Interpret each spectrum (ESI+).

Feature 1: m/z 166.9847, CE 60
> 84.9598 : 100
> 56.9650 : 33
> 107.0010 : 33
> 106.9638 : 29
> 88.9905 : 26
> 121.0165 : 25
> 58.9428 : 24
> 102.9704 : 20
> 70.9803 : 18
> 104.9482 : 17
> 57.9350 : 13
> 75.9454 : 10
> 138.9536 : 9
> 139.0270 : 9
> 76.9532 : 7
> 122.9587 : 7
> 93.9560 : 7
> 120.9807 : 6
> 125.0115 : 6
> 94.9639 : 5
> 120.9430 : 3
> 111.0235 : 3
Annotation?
Likely inorganic or metal-containing ion. Estimated probability 0.80. The spectrum may be mixed. It comes off at 611 s.

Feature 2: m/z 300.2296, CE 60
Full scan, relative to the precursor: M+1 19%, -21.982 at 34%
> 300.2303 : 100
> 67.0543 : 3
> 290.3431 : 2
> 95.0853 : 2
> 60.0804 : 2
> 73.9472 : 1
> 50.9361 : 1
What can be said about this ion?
A weak lead: FA 18:3 amide, C18H31NO, [M+Na]+. This ion alone may not settle the call. Estimated probability 0.68. It comes off at 614 s.
Peak assignments: 300.2303 C18H31NNaO+ (precursor) | 95.0853 C7H11+ | 67.0543 C5H7+ | 60.0804 C3H10N+

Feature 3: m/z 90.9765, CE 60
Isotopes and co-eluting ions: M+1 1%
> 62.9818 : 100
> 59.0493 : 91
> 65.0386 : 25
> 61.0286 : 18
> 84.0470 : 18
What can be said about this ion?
Neutral losses: CO to 62.9818. No confident formula. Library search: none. It comes off at 614 s.

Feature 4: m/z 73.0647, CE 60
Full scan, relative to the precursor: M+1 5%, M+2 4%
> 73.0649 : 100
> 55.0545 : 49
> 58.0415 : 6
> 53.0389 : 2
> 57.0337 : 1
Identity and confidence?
Likely formula C4H8O ([M+H]+, ion C4H9O+). Class: Organooxygen compounds. Estimated probability 0.95. It comes off at 616 s.
Chance of each structure for C4H8O [M+H]+: Butanone, CCC(C)=O (33%) | 2-methylpropanal, CC(C)C=O (11%) | something else (56%)
Peak assignments: 73.0649 C4H9O+ (precursor) | 55.0545 C4H7+ (loss of H2O)

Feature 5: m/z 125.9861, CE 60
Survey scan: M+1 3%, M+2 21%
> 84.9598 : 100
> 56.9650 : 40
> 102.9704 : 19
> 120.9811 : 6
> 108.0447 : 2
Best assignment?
Reads as calcium adduct ion (CaC3H4NO2+). Estimated probability 0.65. It comes off at 616 s.

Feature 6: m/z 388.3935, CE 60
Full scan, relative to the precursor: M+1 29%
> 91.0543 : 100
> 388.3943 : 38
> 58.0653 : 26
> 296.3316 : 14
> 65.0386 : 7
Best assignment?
[M]+ of C27H50N; probably N-Benzyldimethylstearyl ammonium, CCCCCCCCCCCCCCCCCC[N+](C)(C)Cc1ccccc1 or a near isomer. Class: Benzene and substituted derivatives. Estimated probability 0.87. It comes off at 616 s.
Chance of each structure for C27H50N [M]+: N-Benzyldimethylstearyl ammonium, CCCCCCCCCCCCCCCCCC[N+](C)(C)Cc1ccccc1 (87%) | something else (13%)
Peak assignments: 388.3943 C27H50N+ (precursor) | 296.3316 C20H42N+ (loss of C7H8) | 91.0543 C7H7+ | 65.0386 C5H5+ | 58.0653 C3H8N+

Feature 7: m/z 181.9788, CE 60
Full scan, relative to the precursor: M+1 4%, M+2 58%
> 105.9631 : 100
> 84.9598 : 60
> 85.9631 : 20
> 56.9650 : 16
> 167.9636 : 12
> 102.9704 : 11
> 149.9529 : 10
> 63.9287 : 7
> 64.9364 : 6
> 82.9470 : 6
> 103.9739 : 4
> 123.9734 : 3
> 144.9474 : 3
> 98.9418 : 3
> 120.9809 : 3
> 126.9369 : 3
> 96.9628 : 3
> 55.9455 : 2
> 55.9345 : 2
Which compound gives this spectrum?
Likely inorganic or metal-containing ion. Estimated probability 0.80. It comes off at 617 s.

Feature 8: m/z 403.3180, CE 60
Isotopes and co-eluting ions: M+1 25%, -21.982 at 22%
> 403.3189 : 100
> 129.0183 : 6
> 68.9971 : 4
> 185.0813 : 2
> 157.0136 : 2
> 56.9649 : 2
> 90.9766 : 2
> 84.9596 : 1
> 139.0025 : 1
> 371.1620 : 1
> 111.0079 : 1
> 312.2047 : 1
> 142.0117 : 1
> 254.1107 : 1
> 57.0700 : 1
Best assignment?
By mass alone: 157.0136 C6H5O5+, 129.0183 C5H5O4+, 111.0079 C5H3O3+, 57.0700 C4H9+. No confident formula. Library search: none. It comes off at 618 s.

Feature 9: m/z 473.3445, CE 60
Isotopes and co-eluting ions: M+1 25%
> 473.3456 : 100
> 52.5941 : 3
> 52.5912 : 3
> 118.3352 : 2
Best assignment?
Tentative composition C24H50NaO7+. This ion alone may not settle the call. It comes off at 619 s.

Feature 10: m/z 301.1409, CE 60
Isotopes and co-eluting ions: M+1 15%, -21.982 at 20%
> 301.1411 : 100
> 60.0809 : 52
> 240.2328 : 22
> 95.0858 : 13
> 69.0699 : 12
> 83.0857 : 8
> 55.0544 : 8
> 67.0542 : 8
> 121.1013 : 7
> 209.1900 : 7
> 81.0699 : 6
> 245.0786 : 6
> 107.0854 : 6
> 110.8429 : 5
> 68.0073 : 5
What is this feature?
Tentative composition C16H22NaO4+. A better scan would help confirm this. It comes off at 619 s.

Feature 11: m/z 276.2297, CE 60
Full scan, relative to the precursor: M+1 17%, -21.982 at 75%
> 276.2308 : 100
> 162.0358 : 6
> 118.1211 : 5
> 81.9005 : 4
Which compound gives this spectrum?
Ion formula C16H31NNaO+; adduct and structure open. This ion alone may not settle the call. It comes off at 619 s.

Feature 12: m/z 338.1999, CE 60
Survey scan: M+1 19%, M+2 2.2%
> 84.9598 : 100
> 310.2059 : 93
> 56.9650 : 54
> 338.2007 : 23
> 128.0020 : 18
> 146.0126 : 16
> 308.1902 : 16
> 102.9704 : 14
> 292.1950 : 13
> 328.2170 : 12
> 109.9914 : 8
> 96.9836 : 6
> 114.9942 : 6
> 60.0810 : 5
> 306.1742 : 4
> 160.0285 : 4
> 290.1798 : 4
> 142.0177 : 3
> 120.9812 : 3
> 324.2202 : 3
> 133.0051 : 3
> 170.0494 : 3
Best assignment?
Neutral losses: CO to 310.2059, CH2O to 308.1902, CH2O2 to 292.1950. By mass alone: 60.0810 C3H10N+. No confident formula. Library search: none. It comes off at 620 s.

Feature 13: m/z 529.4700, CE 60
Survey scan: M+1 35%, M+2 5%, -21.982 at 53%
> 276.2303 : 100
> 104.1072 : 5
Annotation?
A weak lead: FA 16:1 amide, C16H31NO, [2M+Na]+. This ion alone may not settle the call. Estimated probability 0.60. It comes off at 621 s.
Peak assignments: 276.2303 C16H31NNaO+ | 104.1072 C5H14NO+

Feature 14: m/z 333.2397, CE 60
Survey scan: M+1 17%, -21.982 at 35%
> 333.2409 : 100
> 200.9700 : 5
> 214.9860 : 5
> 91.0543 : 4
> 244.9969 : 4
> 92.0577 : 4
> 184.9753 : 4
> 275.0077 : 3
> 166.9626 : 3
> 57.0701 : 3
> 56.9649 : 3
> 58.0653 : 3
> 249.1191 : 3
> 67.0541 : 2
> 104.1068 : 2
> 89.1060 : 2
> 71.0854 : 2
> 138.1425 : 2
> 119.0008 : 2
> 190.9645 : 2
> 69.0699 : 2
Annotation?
Ion formula C19H34NaO3+; adduct and structure open. This ion alone may not settle the call. It comes off at 621 s.

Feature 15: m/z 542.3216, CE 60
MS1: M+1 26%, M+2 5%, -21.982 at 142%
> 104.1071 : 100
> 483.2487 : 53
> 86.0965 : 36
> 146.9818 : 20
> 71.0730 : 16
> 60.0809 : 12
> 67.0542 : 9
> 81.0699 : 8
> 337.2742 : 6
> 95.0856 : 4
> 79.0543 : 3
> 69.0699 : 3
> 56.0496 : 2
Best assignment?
Likely formula C26H50NO7P ([M+Na]+, ion C26H50NNaO7P+). Class: Glycerophospholipids. Estimated probability 0.97. It comes off at 621 s.
Peak assignments: 483.2487 C23H41NaO7P+ (loss of C3H9N) | 337.2742 C21H37O3+ | 146.9818 C2H5NaO4P+ | 104.1071 C5H14NO+ | 95.0856 C7H11+ | 86.0965 C5H12N+ | 81.0699 C6H9+ | 67.0542 C5H7+ | 60.0809 C3H10N+

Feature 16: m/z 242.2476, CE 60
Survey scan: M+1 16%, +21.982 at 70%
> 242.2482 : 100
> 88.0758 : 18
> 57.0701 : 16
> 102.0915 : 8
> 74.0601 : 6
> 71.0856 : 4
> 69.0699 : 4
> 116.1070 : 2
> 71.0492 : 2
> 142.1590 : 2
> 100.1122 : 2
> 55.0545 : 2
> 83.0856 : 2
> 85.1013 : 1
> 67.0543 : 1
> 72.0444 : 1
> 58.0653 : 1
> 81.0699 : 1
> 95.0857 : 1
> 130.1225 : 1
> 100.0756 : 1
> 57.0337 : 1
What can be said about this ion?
[M+H]+ of C15H31NO; a weak lead is Pentadecanamide, CCCCCCCCCCCCCCC(N)=O or something close to it. Class: Fatty Acyls. Estimated probability 0.53. It comes off at 622 s.
Chance of each structure for C15H31NO [M+H]+: Pentadecanamide, CCCCCCCCCCCCCCC(N)=O (29%) | something else (71%)
Peak assignments: 242.2482 C15H32NO+ (precursor) | 142.1590 C9H20N+ (loss of C6H12O) | 130.1225 C7H16NO+ (loss of C8H16) | 116.1070 C6H14NO+ (loss of C9H18) | 102.0915 C5H12NO+ (loss of C10H20) | 100.1122 C6H14N+ (loss of C9H18O) | 100.0756 C5H10NO+ (loss of C10H22) | 95.0857 C7H11+ (loss of C8H21NO) | 88.0758 C4H10NO+ (loss of C11H22) | 85.1013 C6H13+ (loss of C9H19NO) | 83.0856 C6H11+ (loss of C9H21NO) | 81.0699 C6H9+ (loss of C9H23NO) | 74.0601 C3H8NO+ (loss of C12H24) | 72.0444 C3H6NO+ (loss of C12H26) | 71.0856 C5H11+ (loss of C10H21NO) | 71.0492 C4H7O+ (loss of C11H25N) | 69.0699 C5H9+ (loss of C10H23NO) | 67.0543 C5H7+ (loss of C10H25NO) | 58.0653 C3H8N+ (loss of C12H24O) | 57.0701 C4H9+ (loss of C11H23NO) | 57.0337 C3H5O+ (loss of C12H27N) | 55.0545 C4H7+ (loss of C11H25NO)

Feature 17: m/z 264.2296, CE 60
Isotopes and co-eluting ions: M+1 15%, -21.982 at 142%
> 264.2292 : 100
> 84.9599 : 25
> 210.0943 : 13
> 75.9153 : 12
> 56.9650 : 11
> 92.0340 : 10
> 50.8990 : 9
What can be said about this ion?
Ion formula C15H31NNaO+; adduct and structure open. This ion alone may not settle the call. It comes off at 622 s.

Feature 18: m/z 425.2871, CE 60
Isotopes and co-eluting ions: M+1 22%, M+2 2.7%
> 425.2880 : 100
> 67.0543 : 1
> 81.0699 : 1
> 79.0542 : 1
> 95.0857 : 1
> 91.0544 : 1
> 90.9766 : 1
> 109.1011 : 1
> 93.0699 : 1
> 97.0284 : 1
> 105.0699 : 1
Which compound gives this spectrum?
Tentative composition C22H42NaO6+. Estimated probability 0.76. It comes off at 623 s.
Peak assignments: 425.2880 C22H42NaO6+ (precursor) | 109.1011 C8H13+ | 105.0699 C8H9+ | 97.0284 C5H5O2+ | 95.0857 C7H11+ | 93.0699 C7H9+ | 91.0544 C7H7+ | 81.0699 C6H9+ | 79.0542 C6H7+ | 67.0543 C5H7+

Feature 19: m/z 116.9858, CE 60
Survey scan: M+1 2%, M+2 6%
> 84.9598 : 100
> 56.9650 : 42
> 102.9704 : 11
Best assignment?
Likely inorganic or metal-containing ion. Estimated probability 0.80. It comes off at 624 s.

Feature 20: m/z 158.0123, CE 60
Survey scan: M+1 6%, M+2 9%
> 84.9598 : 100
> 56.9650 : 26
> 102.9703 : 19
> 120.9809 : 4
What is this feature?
Reads as calcium adduct ion (CaC4H8NO3+). Estimated probability 0.67. It comes off at 624 s.

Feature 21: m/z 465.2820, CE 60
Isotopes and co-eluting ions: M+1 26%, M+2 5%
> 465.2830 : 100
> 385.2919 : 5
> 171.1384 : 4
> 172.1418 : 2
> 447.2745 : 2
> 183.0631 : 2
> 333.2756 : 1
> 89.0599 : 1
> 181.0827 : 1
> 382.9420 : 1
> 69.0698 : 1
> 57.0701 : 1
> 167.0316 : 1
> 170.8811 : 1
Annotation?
Likely formula C24H42O7 ([M+Na]+, ion C24H42NaO7+). It comes off at 624 s.

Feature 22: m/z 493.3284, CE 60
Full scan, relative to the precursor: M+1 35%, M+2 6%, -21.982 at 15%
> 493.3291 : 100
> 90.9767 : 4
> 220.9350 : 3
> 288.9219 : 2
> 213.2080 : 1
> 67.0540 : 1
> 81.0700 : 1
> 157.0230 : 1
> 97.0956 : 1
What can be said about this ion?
By mass alone: 81.0700 C6H9+, 67.0540 C5H7+. No confident formula. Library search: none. It comes off at 625 s.

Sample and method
Organism or sample type: Cormus domestica
Mass spectrometer: Thermo Q Exactive Orbitrap
Study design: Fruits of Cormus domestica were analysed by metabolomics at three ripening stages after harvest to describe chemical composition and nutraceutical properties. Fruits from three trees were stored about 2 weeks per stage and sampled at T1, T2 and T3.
This injection: extract: ethanol:water 4:1; method: positive mode, data-dependent top5 MS2; material: fruit; time: T1 (harvest ripening stage 1); chromatography: Reversed phase; ACQUITY UPLC BEH C18 (100 x 2.1mm,1.7um)
Study: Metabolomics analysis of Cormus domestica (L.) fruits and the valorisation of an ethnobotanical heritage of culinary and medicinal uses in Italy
